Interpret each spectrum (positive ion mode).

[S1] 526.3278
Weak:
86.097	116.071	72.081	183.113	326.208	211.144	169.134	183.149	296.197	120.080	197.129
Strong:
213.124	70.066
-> Low-mass fragments fit 116.071 C5H10NO2+, 86.097 C5H12N+, 72.081 C4H10N+, 70.066 C4H8N+. Candidate ion formulas, none certain: C30H44N3O5+ (100% of fragment height). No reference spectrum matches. RT = 5.6 min

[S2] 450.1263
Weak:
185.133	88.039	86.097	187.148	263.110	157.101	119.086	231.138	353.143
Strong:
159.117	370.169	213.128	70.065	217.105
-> Likely formula C18H27NO8S2 ([M+H]+, ion C18H28NO8S2+). Confidence 0.75. RT = 6.1 min.
Assigned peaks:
- 70.065 = C4H8N+
- 86.097 = C5H12N+
- 88.039 = C3H6NO2+
- 119.086 = C9H11+
- 157.101 = C12H13+
- 159.117 = C12H15+
- 185.133 = C14H17+
- 187.148 = C14H19+
- 213.128 = C15H17O+
- 217.105 = C14H17S+
- 231.138 = C15H19O2+
- 263.110 = C15H19O2S+
- 353.143 = C18H25O5S+
- 370.169 = C18H28NO5S+

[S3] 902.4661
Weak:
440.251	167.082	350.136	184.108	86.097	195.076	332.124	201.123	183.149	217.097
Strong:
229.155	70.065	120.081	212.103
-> Tentative composition C42H64N9O13+. Confidence 0.83. RT = 6.1 min.
Assigned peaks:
- 70.065 = C4H8N+
- 86.097 = C5H12N+
- 120.081 = C8H10N+
- 167.082 = C8H11N2O2+
- 183.149 = C10H19N2O+
- 184.108 = C8H14N3O2+
- 195.076 = C9H11N2O3+
- 201.123 = C9H17N2O3+
- 212.103 = C9H14N3O3+
- 217.097 = C12H13N2O2+
- 229.155 = C11H21N2O3+
- 332.124 = C16H18N3O5+

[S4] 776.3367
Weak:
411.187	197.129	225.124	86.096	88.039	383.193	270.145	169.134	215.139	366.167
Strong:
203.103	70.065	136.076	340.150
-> Low-mass fragments fit 169.134 C9H17N2O+, 136.076 C8H10NO+, 88.039 C3H6NO2+, 86.096 C5H12N+, 70.065 C4H8N+. No confident formula. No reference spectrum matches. RT = 6.2 min

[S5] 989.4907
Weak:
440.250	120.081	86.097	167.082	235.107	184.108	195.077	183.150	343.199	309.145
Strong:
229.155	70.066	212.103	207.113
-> Tentative composition C45H69N10O15+. Confidence 0.81. RT = 6.3 min.
Assigned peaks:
- 70.066 = C4H8N+
- 86.097 = C5H12N+
- 120.081 = C8H10N+
- 167.082 = C8H11N2O2+
- 183.150 = C10H19N2O+
- 184.108 = C8H14N3O2+
- 195.077 = C9H11N2O3+
- 207.113 = C11H15N2O2+
- 212.103 = C9H14N3O3+
- 229.155 = C11H21N2O3+
- 235.107 = C12H15N2O3+
- 343.199 = C16H23N8O+

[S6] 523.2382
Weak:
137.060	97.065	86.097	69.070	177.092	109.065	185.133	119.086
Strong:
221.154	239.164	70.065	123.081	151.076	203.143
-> Tentative composition C24H35N4O9+. This spectrum alone may not be enough to confirm it. Confidence 0.63. RT = 6.7 min.
Possible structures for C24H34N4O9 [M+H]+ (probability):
- CC(C)CC(NC(=O)C(N)CCC(=O)O)C(=O)NC(Cc1ccccc1)C(=O)NC(CC(=O)O)C(=O)O (in silico) (7%)
- CCC(C)C(NC(=O)C(N)CCC(=O)O)C(=O)NC(Cc1ccccc1)C(=O)NC(CC(=O)O)C(=O)O (in silico) (4%)
- something else (89%)
Assigned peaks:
- 69.070 = C5H9+
- 70.065 = C4H8N+
- 86.097 = C5H12N+
- 97.065 = C6H9O+
- 109.065 = C7H9O+
- 119.086 = C9H11+
- 123.081 = C8H11O+
- 137.060 = C8H9O2+
- 151.076 = C9H11O2+
- 177.092 = C11H13O2+
- 185.133 = C14H17+
- 203.143 = C14H19O+
- 221.154 = C14H21O2+
- 239.164 = C14H23O3+

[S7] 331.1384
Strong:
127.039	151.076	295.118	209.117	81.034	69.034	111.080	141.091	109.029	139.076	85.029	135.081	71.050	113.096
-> Likely formula C15H22O8 ([M+H]+, ion C15H23O8+). Confidence 0.71. RT = 6.8 min.
Assigned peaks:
- 69.034 = C4H5O+
- 71.050 = C4H7O+
- 81.034 = C5H5O+
- 85.029 = C4H5O2+
- 109.029 = C6H5O2+
- 111.080 = C7H11O+
- 113.096 = C7H13O+
- 127.039 = C6H7O3+
- 135.081 = C9H11O+
- 139.076 = C8H11O2+
- 141.091 = C8H13O2+
- 151.076 = C9H11O2+
- 209.117 = C12H17O3+
- 295.118 = C15H19O6+

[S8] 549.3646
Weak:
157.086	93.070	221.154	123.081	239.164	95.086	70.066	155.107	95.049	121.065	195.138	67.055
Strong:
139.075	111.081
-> Candidate ion formulas, none certain: C28H53O10+ (96% of fragment height); C29H49N4O6+ (100% of fragment height). Top candidate: [M+H]+ of C28H52O10. Under C28H53O10+: fragments: 239.164 C14H23O3+, 221.154 C14H21O2+, 195.138 C12H19O2+, 157.086 C8H13O3+, 155.107 C9H15O2+, 139.075 C8H11O2+, 123.081 C8H11O+, 121.065 C8H9O+, 111.081 C7H11O+, 95.086 C7H11+, 95.049 C6H7O+, 93.070 C7H9+, 67.055 C5H7+. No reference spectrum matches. RT = 7.0 min

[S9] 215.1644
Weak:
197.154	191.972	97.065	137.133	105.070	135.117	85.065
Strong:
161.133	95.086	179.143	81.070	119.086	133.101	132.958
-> Likely formula C12H22O3 ([M+H]+, ion C12H23O3+). Confidence 0.85. RT = 7.0 min.
Assigned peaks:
- 81.070 = C6H9+
- 85.065 = C5H9O+
- 95.086 = C7H11+
- 97.065 = C6H9O+
- 105.070 = C8H9+
- 119.086 = C9H11+
- 133.101 = C10H13+
- 135.117 = C10H15+
- 137.133 = C10H17+
- 161.133 = C12H17+
- 179.143 = C12H19O+
- 197.154 = C12H21O2+

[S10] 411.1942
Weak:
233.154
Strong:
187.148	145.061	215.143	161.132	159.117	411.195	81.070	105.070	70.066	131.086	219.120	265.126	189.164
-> Likely formula C20H30N2O5S ([M+H]+, ion C20H31N2O5S+). Confidence 0.83. RT = 7.2 min.
Possible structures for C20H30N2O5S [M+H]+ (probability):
- CC1=CC2OC(=O)C(CSCC(N)C(=O)NCC(=O)O)C2CCC(C)=CCC1 (in silico) (11%)
- something else (89%)
Assigned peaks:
- 70.066 = C4H8N+
- 81.070 = C6H9+
- 105.070 = C8H9+
- 131.086 = C10H11+
- 145.061 = C5H9N2O3+
- 159.117 = C12H15+
- 161.132 = C12H17+
- 187.148 = C14H19+
- 189.164 = C14H21+
- 215.143 = C15H19O+
- 219.120 = C14H19S+
- 233.154 = C15H21O2+
- 265.126 = C15H21O2S+
- 411.195 = precursor

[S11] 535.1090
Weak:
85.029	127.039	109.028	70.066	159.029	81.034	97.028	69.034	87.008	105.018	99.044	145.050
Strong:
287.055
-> Likely UNII-Y21Y84KXUM, O=C(O)CC(=O)OCC1OC(Oc2c(-c3ccc(O)cc3)oc3cc(O)cc(O)c3c2=O)C(O)C(O)C1O or a close isomer (C24H22O14, [M+H]+). Confidence 0.76. RT = 7.4 min.
Possible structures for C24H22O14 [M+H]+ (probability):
- UNII-Y21Y84KXUM, O=C(O)CC(=O)OCC1OC(Oc2c(-c3ccc(O)cc3)oc3cc(O)cc(O)c3c2=O)C(O)C(O)C1O (76%)
- something else (24%)
Assigned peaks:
- 69.034 = C4H5O+
- 81.034 = C5H5O+
- 85.029 = C4H5O2+
- 97.028 = C5H5O2+
- 109.028 = C6H5O2+
- 127.039 = C6H7O3+
- 159.029 = C6H7O5+
- 287.055 = C15H11O6+

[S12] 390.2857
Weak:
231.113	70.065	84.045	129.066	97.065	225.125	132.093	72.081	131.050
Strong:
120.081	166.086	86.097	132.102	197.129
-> Candidate ion formulas, none certain: C20H40NO6+ (72% of fragment height). Under C20H40NO6+: assigned ions: 166.086 C9H12NO2+, 97.065 C6H9O+. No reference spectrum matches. RT = 7.4 min

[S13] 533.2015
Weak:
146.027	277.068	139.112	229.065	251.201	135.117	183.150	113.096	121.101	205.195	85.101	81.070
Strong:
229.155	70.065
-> Low-mass fragments fit 139.112 C9H15O+, 70.065 C4H8N+. Candidate ion formulas, none certain: C19H37N2O13S+ (100% of fragment height). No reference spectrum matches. RT = 7.7 min

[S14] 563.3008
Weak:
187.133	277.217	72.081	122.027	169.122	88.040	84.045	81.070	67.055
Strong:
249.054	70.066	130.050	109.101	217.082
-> Low-mass fragments fit 130.050 C5H8NO3+, 109.101 C8H13+, 88.040 C3H6NO2+, 84.045 C4H6NO+, 81.070 C6H9+, 72.081 C4H10N+, 70.066 C4H8N+, 67.055 C5H7+. Candidate ion formulas, none certain: C26H47N2O9S+ (100% of fragment height). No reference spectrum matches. RT = 7.8 min

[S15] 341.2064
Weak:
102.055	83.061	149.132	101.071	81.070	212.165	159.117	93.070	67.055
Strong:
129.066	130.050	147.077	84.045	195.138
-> Likely formula C17H28N2O5 ([M+H]+, ion C17H29N2O5+). Likely class: Carboxylic acids and derivatives. Confidence 0.80. RT = 7.8 min.
Assigned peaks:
- 67.055 = C5H7+
- 81.070 = C6H9+
- 83.061 = C4H7N2+
- 84.045 = C4H6NO+
- 93.070 = C7H9+
- 101.071 = C4H9N2O+
- 102.055 = C4H8NO2+
- 129.066 = C5H9N2O2+
- 130.050 = C5H8NO3+
- 147.077 = C5H11N2O3+
- 149.132 = C11H17+
- 159.117 = C12H15+
- 195.138 = C12H19O2+
- 212.165 = C12H22NO2+

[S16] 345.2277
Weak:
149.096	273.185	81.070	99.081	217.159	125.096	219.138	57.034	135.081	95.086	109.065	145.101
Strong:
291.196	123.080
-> Likely formula C18H32O6 ([M+H]+, ion C18H33O6+). Confidence 0.86. RT = 8.1 min.
Possible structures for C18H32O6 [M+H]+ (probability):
- delta14-10-PhytoF, CCC(O)C=CC1OC(C(O)CCCCCCCC(=O)O)CC1O (7%)
- FA 18:2+4O, CCC(O)C1CC(O)C(C=CC(O)CCCCCCCC(=O)O)O1 (6%)
- delta10-13-PhytoF, CCC1OC(C(O)C=CC(O)CCCCCCCC(=O)O)CC1O (4%)
- delta14-9-PhytoF, CCC(O)C=CC(O)C1CC(O)C(CCCCCCCC(=O)O)O1 (4%)
- something else (79%)
Assigned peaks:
- 57.034 = C3H5O+
- 81.070 = C6H9+
- 95.086 = C7H11+
- 99.081 = C6H11O+
- 109.065 = C7H9O+
- 123.080 = C8H11O+
- 125.096 = C8H13O+
- 135.081 = C9H11O+
- 145.101 = C11H13+
- 149.096 = C10H13O+
- 217.159 = C15H21O+
- 273.185 = C18H25O2+
- 291.196 = C18H27O3+

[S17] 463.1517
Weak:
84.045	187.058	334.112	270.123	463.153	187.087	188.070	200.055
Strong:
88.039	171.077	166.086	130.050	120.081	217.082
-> Low-mass fragments fit 171.077 C7H11N2O3+, 130.050 C5H8NO3+, 120.081 C8H10N+, 88.039 C3H6NO2+, 84.045 C4H6NO+. No confident formula. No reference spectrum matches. RT = 8.1 min

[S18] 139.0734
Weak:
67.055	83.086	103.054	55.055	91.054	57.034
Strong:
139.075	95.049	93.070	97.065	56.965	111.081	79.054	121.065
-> Low-mass fragments fit 97.065 C6H9O+, 95.049 C6H7O+, 83.086 C6H11+, 67.055 C5H7+, 57.034 C3H5O+, 55.055 C4H7+. No confident formula. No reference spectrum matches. RT = 8.2 min

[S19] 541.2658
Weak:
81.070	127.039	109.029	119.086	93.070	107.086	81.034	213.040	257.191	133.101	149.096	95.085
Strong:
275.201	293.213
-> Low-mass fragments fit 149.096 C10H13O+, 133.101 C10H13+, 127.039 C6H7O3+, 119.086 C9H11+, 109.029 C6H5O2+, 107.086 C8H11+, 95.085 C7H11+, 93.070 C7H9+, 81.070 C6H9+, 81.034 C5H5O+. No confident formula. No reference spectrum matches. RT = 8.3 min

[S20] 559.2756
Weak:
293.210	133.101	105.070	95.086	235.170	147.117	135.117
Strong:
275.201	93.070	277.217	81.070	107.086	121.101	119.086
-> Mass differences fit C12H20O10 to 235.170. Low-mass fragments fit 147.117 C11H15+, 135.117 C10H15+, 133.101 C10H13+, 121.101 C9H13+, 119.086 C9H11+, 107.086 C8H11+, 105.070 C8H9+, 95.086 C7H11+, 93.070 C7H9+, 81.070 C6H9+. No confident formula. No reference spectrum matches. RT = 8.3 min

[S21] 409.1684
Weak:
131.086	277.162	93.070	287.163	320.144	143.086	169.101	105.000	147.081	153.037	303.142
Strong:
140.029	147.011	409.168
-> Candidate ion formulas, none certain: C21H29O6S+ (95% of fragment height). Top candidate: [M+H]+ of C21H28O6S. Under C21H29O6S+: main product ions: 303.142 C18H23O2S+, 277.162 C17H25OS+, 169.101 C13H13+, 153.037 C8H9OS+, 147.081 C10H11O+, 147.011 C5H7O3S+, 143.086 C11H11+, 131.086 C10H11+, 105.000 C3H5O2S+, 93.070 C7H9+. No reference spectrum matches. RT = 8.4 min

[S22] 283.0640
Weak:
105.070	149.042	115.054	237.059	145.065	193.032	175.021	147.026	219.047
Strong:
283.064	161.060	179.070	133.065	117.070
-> Mass differences fit CH2O2 to 237.059. Candidate ion formulas, none certain: C13H15O5S+ (97% of fragment height). Top candidate: [M+H]+ of C13H14O5S. Under C13H15O5S+: fragment formulas: 237.059 C12H13O3S+, 219.047 C12H11O2S+, 193.032 C10H9O2S+, 179.070 C10H11O3+, 175.021 C10H7OS+, 161.060 C10H9O2+, 149.042 C9H9S+, 147.026 C9H7S+, 145.065 C10H9O+, 133.065 C9H9O+, 117.070 C9H9+, 115.054 C9H7+, 105.070 C8H9+. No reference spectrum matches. RT = 8.4 min

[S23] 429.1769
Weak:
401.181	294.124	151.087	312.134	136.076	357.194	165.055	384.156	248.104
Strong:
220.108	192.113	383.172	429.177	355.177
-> Tentative composition C21H25N4O6+. Confidence 0.59. RT = 8.5 min.
Assigned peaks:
- 136.076 = C8H10NO+
- 151.087 = C8H11N2O+
- 165.055 = C9H9O3+
- 192.113 = C10H14N3O+
- 220.108 = C11H14N3O2+
- 248.104 = C12H14N3O3+
- 294.124 = C17H16N3O2+
- 312.134 = C17H18N3O3+
- 355.177 = C19H23N4O3+
- 383.172 = C20H23N4O4+
- 384.156 = C20H22N3O5+
- 401.181 = C20H25N4O5+
- 429.177 = precursor

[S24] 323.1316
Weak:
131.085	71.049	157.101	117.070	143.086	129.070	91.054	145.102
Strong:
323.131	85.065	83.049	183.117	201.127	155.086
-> Candidate ion formulas, none certain: C17H23O4S+ (100% of fragment height). Top candidate: [M+H]+ of C17H22O4S. Under C17H23O4S+: main product ions: 201.127 C14H17O+, 183.117 C14H15+, 157.101 C12H13+, 155.086 C12H11+, 145.102 C11H13+, 143.086 C11H11+, 131.085 C10H11+, 129.070 C10H9+, 117.070 C9H9+, 91.054 C7H7+, 85.065 C5H9O+, 83.049 C5H7O+, 71.049 C4H7O+. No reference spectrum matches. RT = 8.6 min

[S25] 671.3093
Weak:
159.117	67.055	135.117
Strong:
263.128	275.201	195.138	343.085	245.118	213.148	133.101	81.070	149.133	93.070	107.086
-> Candidate ion formulas, none certain: C33H51O12S+ (100% of fragment height). Top candidate: [M+H]+ of C33H50O12S. Under C33H51O12S+: fragment formulas: 343.085 C15H19O7S+, 275.201 C18H27O2+, 263.128 C15H19O4+, 245.118 C15H17O3+, 213.148 C12H21O3+, 195.138 C12H19O2+, 159.117 C12H15+, 149.133 C11H17+, 135.117 C10H15+, 133.101 C10H13+, 107.086 C8H11+, 93.070 C7H9+, 81.070 C6H9+, 67.055 C5H7+. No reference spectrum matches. RT = 8.7 min

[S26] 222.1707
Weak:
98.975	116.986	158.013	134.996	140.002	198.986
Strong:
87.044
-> Candidate ion formulas, none certain: C10H24NO4+ (41% of fragment height). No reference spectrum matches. RT = 8.9 min

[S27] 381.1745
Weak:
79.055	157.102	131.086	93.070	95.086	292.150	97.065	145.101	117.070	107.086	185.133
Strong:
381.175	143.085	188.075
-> Tentative composition C20H29O5S+. Confidence 0.60. RT = 8.9 min.
Assigned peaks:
- 79.055 = C6H7+
- 93.070 = C7H9+
- 95.086 = C7H11+
- 97.065 = C6H9O+
- 107.086 = C8H11+
- 117.070 = C9H9+
- 131.086 = C10H11+
- 143.085 = C11H11+
- 145.101 = C11H13+
- 157.102 = C12H13+
- 185.133 = C14H17+
- 292.150 = C17H24O2S+•
- 381.175 = precursor

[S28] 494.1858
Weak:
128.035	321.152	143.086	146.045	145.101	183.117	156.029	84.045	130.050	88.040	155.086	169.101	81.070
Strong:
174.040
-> Low-mass fragments fit 169.101 C13H13+, 156.029 C6H6NO4+, 155.086 C12H11+, 146.045 C5H8NO4+, 145.101 C11H13+, 143.086 C11H11+, 130.050 C5H8NO3+, 128.035 C5H6NO3+, 88.040 C3H6NO2+, 84.045 C4H6NO+, 81.070 C6H9+. Candidate ion formulas, none certain: C24H32NO8S+ (100% of fragment height). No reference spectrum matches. RT = 9.0 min

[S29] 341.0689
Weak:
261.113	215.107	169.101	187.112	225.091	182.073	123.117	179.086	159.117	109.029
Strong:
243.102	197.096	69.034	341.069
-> Likely formula C15H16O7S ([M+H]+, ion C15H17O7S+). Confidence 0.82. RT = 9.1 min.
Possible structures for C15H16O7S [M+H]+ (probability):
- C=C1C(=O)OC2C3C(C)=CC(=O)C3=C(C)CC(OS(=O)(=O)O)C12 (27%)
- C=C1C(=O)OC2CC(C)=C3C(=O)C=C(C)C3C(OS(=O)(=O)O)C12 (in silico) (3%)
- something else (70%)
Assigned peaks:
- 69.034 = C4H5O+
- 169.101 = C13H13+
- 187.112 = C13H15O+
- 197.096 = C14H13O+
- 215.107 = C14H15O2+
- 243.102 = C15H15O3+
- 261.113 = C15H17O4+
- 341.069 = precursor

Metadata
Source given for the study: 818|Bacteroides thetaiotaomicron
Acquired on: Q Exactive
Extract: C18 SPE, methanol-water (1:1)
Method: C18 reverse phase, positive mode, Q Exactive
Medium: PSB
Treatment: Lettuce extract
Time: 0 h
Project: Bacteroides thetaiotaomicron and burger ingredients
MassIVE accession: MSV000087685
